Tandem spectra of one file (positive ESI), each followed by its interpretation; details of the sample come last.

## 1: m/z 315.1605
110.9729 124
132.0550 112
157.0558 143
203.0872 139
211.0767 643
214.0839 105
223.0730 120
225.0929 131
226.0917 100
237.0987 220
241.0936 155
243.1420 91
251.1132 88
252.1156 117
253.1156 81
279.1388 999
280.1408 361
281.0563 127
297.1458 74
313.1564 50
Ion formula C19H23O4+; adduct and structure open. A better scan would help confirm this. tR 176 s.

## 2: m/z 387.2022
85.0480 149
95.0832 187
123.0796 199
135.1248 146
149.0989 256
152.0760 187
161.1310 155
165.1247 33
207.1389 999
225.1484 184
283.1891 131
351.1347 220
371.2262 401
C19H31O8+; most likely C19H30O8 as [M+H]+. No structure assigned. tR 157 s.

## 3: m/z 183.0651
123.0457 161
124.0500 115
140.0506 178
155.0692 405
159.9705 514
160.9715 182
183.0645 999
Ion formula C9H11O4+; adduct and structure open. tR 170 s.

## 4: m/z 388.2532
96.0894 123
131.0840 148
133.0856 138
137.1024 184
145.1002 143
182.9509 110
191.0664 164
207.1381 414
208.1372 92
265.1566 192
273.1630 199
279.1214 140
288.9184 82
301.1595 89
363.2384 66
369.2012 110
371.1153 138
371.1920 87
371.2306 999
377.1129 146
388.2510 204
Ion formula C16H38NO9+; adduct and structure open. A better scan would help confirm this. tR 158 s.

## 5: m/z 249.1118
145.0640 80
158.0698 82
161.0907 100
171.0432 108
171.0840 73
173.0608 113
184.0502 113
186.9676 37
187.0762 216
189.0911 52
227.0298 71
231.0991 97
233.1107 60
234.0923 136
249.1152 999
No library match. Formula: undetermined. Neutral losses: C2H4O2 to 189.0911. tR 174 s.

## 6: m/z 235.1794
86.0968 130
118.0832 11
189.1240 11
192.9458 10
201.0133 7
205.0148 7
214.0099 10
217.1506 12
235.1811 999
C14H23N2O+; most likely C14H22N2O as [M+H]+. No structure assigned. Class: Benzene and substituted derivatives. tR 153 s.
Assigned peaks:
  235.1811: precursor
  86.0968: C5H12N+

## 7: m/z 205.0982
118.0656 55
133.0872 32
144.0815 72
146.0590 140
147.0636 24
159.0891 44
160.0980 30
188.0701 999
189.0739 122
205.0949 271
Likely Tryptophan, NC(Cc1c[nH]c2ccccc12)C(=O)O (C11H12N2O2, [M+H]+). Class: Indoles and derivatives. tR 107 s.
Assigned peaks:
  205.0949: precursor
  188.0701: C11H10NO2+ (NH3 lost)
  146.0590: C9H8NO+ (C2H5NO lost)
  144.0815: C10H10N+ (CH3NO2 lost)
  118.0656: C8H8N+ (*c1c[nH]c2ccccc12)
Possible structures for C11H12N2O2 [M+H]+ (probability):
  Tryptophan, NC(Cc1c[nH]c2ccccc12)C(=O)O: 0.84
  other: 0.16

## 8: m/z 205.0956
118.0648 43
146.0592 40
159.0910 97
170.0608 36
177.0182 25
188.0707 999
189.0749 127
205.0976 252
Likely Tryptophan, NC(Cc1c[nH]c2ccccc12)C(=O)O (C11H12N2O2, [M+H]+). Class: Indoles and derivatives. tR 106 s.
Assigned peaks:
  205.0976: precursor
  188.0707: C11H10NO2+ (NH3 lost)
  159.0910: C10H11N2+ tryptophan immonium
  118.0648: C8H8N+ (*c1c[nH]c2ccccc12)
Possible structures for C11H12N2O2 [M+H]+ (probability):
  Tryptophan, NC(Cc1c[nH]c2ccccc12)C(=O)O: 0.78
  other: 0.22

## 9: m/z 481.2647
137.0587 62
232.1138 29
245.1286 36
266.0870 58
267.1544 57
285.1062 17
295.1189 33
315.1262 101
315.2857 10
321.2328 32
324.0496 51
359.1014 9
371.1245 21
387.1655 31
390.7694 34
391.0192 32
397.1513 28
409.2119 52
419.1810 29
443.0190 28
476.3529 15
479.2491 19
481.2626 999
Tentative composition C20H42NaO11+. Another ion of the same compound would help confirm this. tR 171 s.

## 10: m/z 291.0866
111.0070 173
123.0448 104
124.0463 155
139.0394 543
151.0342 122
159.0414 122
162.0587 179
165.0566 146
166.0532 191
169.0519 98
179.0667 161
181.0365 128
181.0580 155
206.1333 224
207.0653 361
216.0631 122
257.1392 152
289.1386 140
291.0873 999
[M+H]+ of C15H14O6; a weak lead is epicatechin, Oc1cc(O)c2c(c1)OC(c1ccc(O)c(O)c1)C(O)C2 or something close to it. tR 138 s.

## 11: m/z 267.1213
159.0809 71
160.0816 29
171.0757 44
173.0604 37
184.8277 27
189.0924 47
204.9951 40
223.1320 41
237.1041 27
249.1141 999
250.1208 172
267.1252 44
Tentative composition C14H19O5+. A better scan would help confirm this. tR 174 s.

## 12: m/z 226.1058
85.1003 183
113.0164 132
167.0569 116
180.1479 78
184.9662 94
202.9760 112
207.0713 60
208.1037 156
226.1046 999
Ion formula C9H17NNaO4+; adduct and structure open. Another ion of the same compound would help confirm this. tR 166 s.

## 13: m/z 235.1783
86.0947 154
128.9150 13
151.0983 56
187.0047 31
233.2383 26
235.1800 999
Ion formula C14H23N2O+; adduct and structure open. A better scan would help confirm this. tR 119 s.

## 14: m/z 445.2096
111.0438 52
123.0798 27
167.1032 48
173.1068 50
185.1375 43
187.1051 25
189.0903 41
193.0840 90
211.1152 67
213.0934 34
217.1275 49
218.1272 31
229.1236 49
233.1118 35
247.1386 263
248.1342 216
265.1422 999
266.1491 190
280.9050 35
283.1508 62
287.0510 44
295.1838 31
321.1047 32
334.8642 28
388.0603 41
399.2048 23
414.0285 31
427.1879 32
[M+H]+ of C21H32O10; a weak lead is dihydrophaseic acid 4-O-glucoside, CC(C=CC1(O)C2(C)COC1(C)CC(OC1OC(CO)C(O)C(O)C1O)C2)=CC(=O)O or something close to it. A better scan would help confirm this. tR 162 s.
Assigned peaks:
  266.1491: C15H22O4+•
  265.1422: C15H21O4+
  229.1236: C15H17O2+
  189.0903: C12H13O2+
  111.0438: C6H7O2+
Possible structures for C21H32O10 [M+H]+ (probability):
  dihydrophaseic acid 4-O-glucoside, CC(C=CC1(O)C2(C)COC1(C)CC(OC1OC(CO)C(O)C(O)C1O)C2)=CC(=O)O: 0.42
  other: 0.58

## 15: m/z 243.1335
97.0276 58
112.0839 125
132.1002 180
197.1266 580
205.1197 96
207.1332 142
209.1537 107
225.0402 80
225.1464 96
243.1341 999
Ion formula C11H19N2O4+; adduct and structure open. A better scan would help confirm this. tR 153 s.

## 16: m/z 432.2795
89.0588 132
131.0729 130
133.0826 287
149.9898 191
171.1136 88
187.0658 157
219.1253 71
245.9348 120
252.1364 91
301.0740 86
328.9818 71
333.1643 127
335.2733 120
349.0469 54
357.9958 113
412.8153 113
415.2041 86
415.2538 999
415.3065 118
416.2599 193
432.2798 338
Tentative composition C18H42NO10+. A better scan would help confirm this. tR 166 s.

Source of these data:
Organism: Homo sapiens
Instrument: maXis
Preparation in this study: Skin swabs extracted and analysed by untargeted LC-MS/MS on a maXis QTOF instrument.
Material: skin swab
Clinical group: healthy
Study: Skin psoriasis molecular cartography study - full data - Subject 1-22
Tags: Skin, Psoriasis
MassIVE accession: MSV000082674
